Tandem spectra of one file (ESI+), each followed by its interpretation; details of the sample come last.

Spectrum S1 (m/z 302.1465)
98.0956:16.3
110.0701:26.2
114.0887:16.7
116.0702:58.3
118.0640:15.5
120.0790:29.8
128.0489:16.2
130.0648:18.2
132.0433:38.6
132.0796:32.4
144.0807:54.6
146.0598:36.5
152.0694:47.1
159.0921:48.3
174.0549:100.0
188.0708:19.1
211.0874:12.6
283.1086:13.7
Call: [M+H]+ of C16H19N3O3; a weak lead is trp-pro, NC(Cc1c[nH]c2ccccc12)C(=O)N1CCCC1C(=O)O or something close to it. This scan alone may not settle the call. It comes off at 4.3 min.
Candidates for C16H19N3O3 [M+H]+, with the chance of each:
- trp-pro, NC(Cc1c[nH]c2ccccc12)C(=O)N1CCCC1C(=O)O (0.63)
- none of these (0.37)
Peaks:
- m/z 98.0956 C6H12N+
- m/z 110.0701 C5H8N3+
- m/z 116.0702 C5H10NO2+
- m/z 118.0640 C8H8N+
- m/z 120.0790 C8H10N+
- m/z 128.0489 C9H6N+
- m/z 130.0648 C9H8N+
- m/z 132.0433 C8H6NO+
- m/z 132.0796 C9H10N+
- m/z 144.0807 C10H10N+
- m/z 146.0598 C9H8NO+
- m/z 152.0694 C8H10NO2+
- m/z 159.0921 C10H11N2+
- m/z 174.0549 C10H8NO2+
- m/z 188.0708 C11H10NO2+
- m/z 211.0874 C13H11N2O+

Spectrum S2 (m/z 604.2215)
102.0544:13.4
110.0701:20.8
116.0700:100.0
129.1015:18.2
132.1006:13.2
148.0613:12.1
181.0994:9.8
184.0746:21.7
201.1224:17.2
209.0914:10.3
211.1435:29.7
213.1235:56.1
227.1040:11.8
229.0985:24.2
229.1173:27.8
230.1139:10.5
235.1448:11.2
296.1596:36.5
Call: Fragments with one fitting formula: 116.0700 C5H10NO2+, 102.0544 C4H8NO2+. It comes off at 4.3 min.

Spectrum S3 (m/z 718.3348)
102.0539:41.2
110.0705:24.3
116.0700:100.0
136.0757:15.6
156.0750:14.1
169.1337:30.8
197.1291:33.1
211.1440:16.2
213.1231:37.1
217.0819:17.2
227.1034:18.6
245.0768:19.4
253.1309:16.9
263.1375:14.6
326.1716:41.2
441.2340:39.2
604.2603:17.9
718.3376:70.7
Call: Fragments with one fitting formula: 116.0700 C5H10NO2+, 102.0539 C4H8NO2+. It comes off at 4.3 min.

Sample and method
Organism: Photorhabdus or Xenorhabdus
Mass spectrometer: impact
Preparation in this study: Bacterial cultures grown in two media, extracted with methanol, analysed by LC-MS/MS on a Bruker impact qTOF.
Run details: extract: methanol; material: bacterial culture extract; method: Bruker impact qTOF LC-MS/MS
Dataset: PhotoXeno Thai screen
Accession: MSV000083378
